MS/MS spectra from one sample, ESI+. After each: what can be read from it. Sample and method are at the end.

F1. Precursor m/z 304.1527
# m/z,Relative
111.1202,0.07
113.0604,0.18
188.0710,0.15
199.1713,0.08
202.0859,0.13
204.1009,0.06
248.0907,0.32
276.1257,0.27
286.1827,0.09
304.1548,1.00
Neutral losses: C4H8 to 248.0907. Small ions: 113.0604 C6H9O2+. No confident formula. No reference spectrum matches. Observed at 0.6 min.

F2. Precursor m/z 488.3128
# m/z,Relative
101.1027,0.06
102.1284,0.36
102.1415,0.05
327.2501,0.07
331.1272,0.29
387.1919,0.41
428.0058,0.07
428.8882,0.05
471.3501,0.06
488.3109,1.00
Small ions: 102.1284 C6H16N+. Candidate ion formulas, none certain: C23H48NNaO6P+ (56% of fragment height). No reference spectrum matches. Observed at 0.7 min.

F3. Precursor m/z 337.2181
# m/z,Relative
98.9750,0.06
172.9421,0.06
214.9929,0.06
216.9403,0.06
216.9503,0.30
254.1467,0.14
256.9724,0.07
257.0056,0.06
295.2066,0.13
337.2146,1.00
Neutral losses: C2H2O to 295.2066. No confident formula. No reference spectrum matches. Observed at 1.0 min.

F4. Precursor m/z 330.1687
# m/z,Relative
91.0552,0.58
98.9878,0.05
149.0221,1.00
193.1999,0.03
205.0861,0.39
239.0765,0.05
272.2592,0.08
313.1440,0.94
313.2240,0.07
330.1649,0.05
Composition C19H24NO4+; not identified further. This ion alone may not settle the call. Confidence 0.91. Observed at 1.0 min.
Assigned peaks: 313.1440 C19H21O4+ (loss of NH3); 205.0861 C12H13O3+ (loss of C7H11NO); 91.0552 C7H7+

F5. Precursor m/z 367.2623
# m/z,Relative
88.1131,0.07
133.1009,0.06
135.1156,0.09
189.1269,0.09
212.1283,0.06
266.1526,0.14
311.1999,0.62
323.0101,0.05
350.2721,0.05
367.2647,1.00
Best ion formula, uncertain: C25H35O2+. Confidence 0.76. Observed at 1.0 min.
Assigned peaks: 367.2647 C25H35O2+ precursor; 311.1999 C21H27O2+ (loss of C4H8); 189.1269 C13H17O+ (loss of C12H18O); 133.1009 C10H13+

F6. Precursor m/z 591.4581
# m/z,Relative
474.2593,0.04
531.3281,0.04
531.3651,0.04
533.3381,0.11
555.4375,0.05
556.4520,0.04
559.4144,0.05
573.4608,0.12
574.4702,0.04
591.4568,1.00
Neutral losses: 2 H2O to 555.4375. No confident formula. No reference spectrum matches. Observed at 1.9 min.

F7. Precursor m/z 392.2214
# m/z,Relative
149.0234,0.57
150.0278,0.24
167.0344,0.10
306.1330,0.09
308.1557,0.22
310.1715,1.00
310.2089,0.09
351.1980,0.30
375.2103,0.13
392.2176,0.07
Candidate ion formulas, none certain: C17H34N3O5S+ (73% of fragment height). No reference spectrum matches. Observed at 2.2 min.

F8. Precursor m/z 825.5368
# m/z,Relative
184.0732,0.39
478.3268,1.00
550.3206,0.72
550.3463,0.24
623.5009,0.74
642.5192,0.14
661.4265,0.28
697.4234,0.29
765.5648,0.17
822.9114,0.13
Ion C44H78N2O10P+, likely [M+NH4]+ of C44H74NO10P; structure open. Likely class: Glycerophospholipids. Confidence 0.73. Observed at 6.2 min.
Assigned peaks: 642.5192 C37H73NO5P+ (loss of C7H5NO5); 478.3268 C24H49NO6P+; 184.0732 C5H15NO4P+

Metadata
Organism or sample type: Homo sapiens
Material: plasma
Title: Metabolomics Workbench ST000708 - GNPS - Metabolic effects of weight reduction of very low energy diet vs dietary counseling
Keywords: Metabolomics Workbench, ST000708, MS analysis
